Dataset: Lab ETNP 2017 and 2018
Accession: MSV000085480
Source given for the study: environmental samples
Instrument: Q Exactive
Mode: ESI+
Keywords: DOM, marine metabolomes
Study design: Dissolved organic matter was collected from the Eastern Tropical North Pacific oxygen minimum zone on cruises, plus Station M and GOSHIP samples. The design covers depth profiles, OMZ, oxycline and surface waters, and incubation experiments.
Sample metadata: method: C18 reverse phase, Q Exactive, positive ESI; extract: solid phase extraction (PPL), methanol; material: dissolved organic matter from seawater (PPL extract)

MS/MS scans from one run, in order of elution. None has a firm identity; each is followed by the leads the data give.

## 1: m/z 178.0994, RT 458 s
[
178.0994 <1.000> <C8H17ClNO+ (precursor)>,
97.1012 <0.677> <C7H13+>,
83.0857 <0.486> <C6H11+>,
125.0962 <0.317>,
100.1121 <0.111> <C6H14N+>,
107.0856 <0.109>,
86.0601 <0.104> <C4H8NO+>,
142.1228 <0.089> <C8H16NO+>,
100.0757 <0.076> <C5H10NO+>,
81.0701 <0.048> <C6H9+>,
79.0544 <0.040> <C6H7+>
]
Tentatively 8-chlorooctanamide, NC(=O)CCCCCCCCl (C8H16ClNO, [M+H]+). Likely class: Fatty Acyls. Estimated probability 0.64.
Possible structures for C8H16ClNO [M+H]+ (probability): 8-chlorooctanamide, NC(=O)CCCCCCCCl (0.64) | none of these (0.36)

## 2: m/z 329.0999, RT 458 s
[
329.1001 <1.000> <C16H18NaO6+ (precursor)>,
311.1645 <0.157>,
283.1691 <0.120>,
159.0809 <0.113> <C11H11O+>,
223.0766 <0.097> <C15H11O2+>,
283.1348 <0.092>,
119.0859 <0.089> <C9H11+>,
269.1547 <0.081>,
255.1375 <0.076>,
265.1227 <0.075>,
107.0856 <0.075> <C8H11+>,
159.1169 <0.073> <C12H15+>,
161.0965 <0.068> <C11H13O+>,
93.0701 <0.068> <C7H9+>,
311.1304 <0.065>,
187.0758 <0.064> <C12H11O2+>,
121.1014 <0.064> <C9H13+>,
171.1170 <0.062> <C13H15+>,
187.1120 <0.062> <C13H15O+>,
145.1014 <0.062> <C11H13+>,
199.1120 <0.062> <C14H15O+>,
143.0859 <0.061> <C11H11+>
]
Best ion formula, uncertain: C16H18NaO6+. Estimated probability 0.65.

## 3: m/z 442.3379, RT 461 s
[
117.0912 <1.000> <C6H13O2+>,
175.1332 <0.382> <C9H19O3+>,
233.1751 <0.127> <C12H25O4+>,
425.3107 <0.120> <C21H45O8+>,
115.0755 <0.087> <C6H11O2+>,
251.1854 <0.054> <C12H27O5+>,
407.1718 <0.052>,
361.1654 <0.052>,
99.0805 <0.044> <C6H11O+>,
347.1499 <0.041>
]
Likely PPG (7), CC(O)COC(C)COC(C)COC(C)COC(C)COC(C)COC(C)CO (C21H44O8, [M+NH4]+). Likely class: Organooxygen compounds. Estimated probability 0.72.
Possible structures for C21H44O8 [M+NH4]+ (probability): PPG (7), CC(O)COC(C)COC(C)COC(C)COC(C)COC(C)COC(C)CO (0.72) | CC(O)COCC(C)OCC(C)OCC(C)OCC(C)OCC(C)OCC(C)O (0.04) | none of these (0.24)

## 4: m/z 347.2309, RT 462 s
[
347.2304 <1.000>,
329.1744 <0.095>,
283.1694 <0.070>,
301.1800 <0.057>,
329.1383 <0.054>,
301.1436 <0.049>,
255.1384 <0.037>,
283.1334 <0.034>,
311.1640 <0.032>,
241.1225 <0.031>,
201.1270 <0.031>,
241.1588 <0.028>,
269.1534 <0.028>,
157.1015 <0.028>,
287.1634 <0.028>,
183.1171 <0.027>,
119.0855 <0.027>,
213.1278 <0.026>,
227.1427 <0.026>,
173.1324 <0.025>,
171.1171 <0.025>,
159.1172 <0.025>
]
Fragments with one fitting formula: 173.1324 C13H17+, 119.0855 C9H11+.

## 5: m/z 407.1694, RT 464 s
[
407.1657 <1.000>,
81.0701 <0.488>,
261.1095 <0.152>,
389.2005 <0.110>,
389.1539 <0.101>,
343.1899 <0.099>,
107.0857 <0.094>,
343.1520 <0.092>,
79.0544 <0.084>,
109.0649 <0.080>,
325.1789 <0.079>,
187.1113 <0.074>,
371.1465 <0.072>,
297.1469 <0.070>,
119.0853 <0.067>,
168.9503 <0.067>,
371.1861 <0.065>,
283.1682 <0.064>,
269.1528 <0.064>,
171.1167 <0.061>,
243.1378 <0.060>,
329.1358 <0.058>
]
Fragments with one fitting formula: 171.1167 C13H15+, 119.0853 C9H11+, 109.0649 C7H9O+, 107.0857 C8H11+, 81.0701 C6H9+, 79.0544 C6H7+.

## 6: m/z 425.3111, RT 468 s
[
117.0911 <1.000> <C6H13O2+>,
175.1329 <0.264> <C9H19O3+>,
115.0760 <0.128> <C6H11O2+>,
119.0857 <0.085> <C9H11+>,
159.0809 <0.083> <C11H11O+>,
189.0914 <0.082> <C12H13O2+>,
133.1013 <0.080> <C10H13+>,
109.0650 <0.079> <C7H9O+>,
95.0493 <0.076> <C6H7O+>,
233.1753 <0.075> <C12H25O4+>,
241.1224 <0.073>,
159.1172 <0.071> <C12H15+>,
161.0965 <0.070> <C11H13O+>,
95.0857 <0.069> <C7H11+>,
107.0854 <0.067> <C8H11+>,
147.1174 <0.066> <C11H15+>,
135.0808 <0.064> <C9H11O+>,
93.0699 <0.064> <C7H9+>,
83.0494 <0.063> <C5H7O+>,
105.0701 <0.062> <C8H9+>,
227.1074 <0.062>,
147.0815 <0.061> <C10H11O+>
]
[M+H]+ of C21H44O8; probably PPG (7), CC(O)COC(C)COC(C)COC(C)COC(C)COC(C)COC(C)CO or a near isomer. Likely class: Organooxygen compounds. Estimated probability 0.76.
Possible structures for C21H44O8 [M+H]+ (probability): PPG (7), CC(O)COC(C)COC(C)COC(C)COC(C)COC(C)COC(C)CO (0.28) | CC(O)COCC(C)OCC(C)OCC(C)OCC(C)OCC(C)OCC(C)O (0.05) | OCCCOCCCOCCCOCCCOCCCOCCCOCCCO (0.04) | none of these (0.63)

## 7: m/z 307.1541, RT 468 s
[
217.0499 <1.000>,
307.1531 <0.822> <C17H23O5+ (precursor)>,
289.1071 <0.430>,
261.1490 <0.356> <C16H21O3+>,
289.1438 <0.304> <C17H21O4+>,
289.1800 <0.292>,
243.1380 <0.247> <C16H19O2+>,
159.1171 <0.203> <C12H15+>,
201.1281 <0.172> <C14H17O+>,
119.0856 <0.156> <C9H11+>,
187.1118 <0.153> <C13H15O+>,
215.1430 <0.150> <C15H19O+>,
145.1013 <0.148> <C11H13+>,
271.1682 <0.146>,
133.1011 <0.144> <C10H13+>,
173.1325 <0.136> <C13H17+>,
111.0441 <0.134> <C6H7O2+>,
173.0967 <0.134> <C12H13O+>,
105.0700 <0.132> <C8H9+>,
109.0651 <0.131> <C7H9O+>,
107.0854 <0.131> <C8H11+>,
121.1014 <0.126> <C9H13+>
]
Ion C17H23O5+, likely [M+H]+ of C17H22O5; structure open. Estimated probability 0.74.
Possible structures for C17H22O5 [M+H]+ (probability): Tenulin, CC1CC2OC(=O)C3(C)C2C(OC3(C)O)C2(C)C(=O)C=CC12 (0.18) | Arnicolide A, CC(=O)OC1C2C(CC(C)C3C=CC(=O)C31C)OC(=O)C2C (0.08) | none of these (0.74)

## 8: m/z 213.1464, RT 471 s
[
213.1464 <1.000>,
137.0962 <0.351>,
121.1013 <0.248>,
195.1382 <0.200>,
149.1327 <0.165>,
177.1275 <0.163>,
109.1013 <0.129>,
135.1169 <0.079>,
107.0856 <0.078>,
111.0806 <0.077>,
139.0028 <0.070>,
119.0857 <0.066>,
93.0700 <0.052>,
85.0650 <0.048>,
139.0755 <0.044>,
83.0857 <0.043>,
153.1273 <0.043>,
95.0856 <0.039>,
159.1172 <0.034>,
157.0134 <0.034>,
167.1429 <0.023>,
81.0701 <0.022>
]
Best ion formula, uncertain: C10H22NaO3+. Another ion of the same compound would help confirm this.
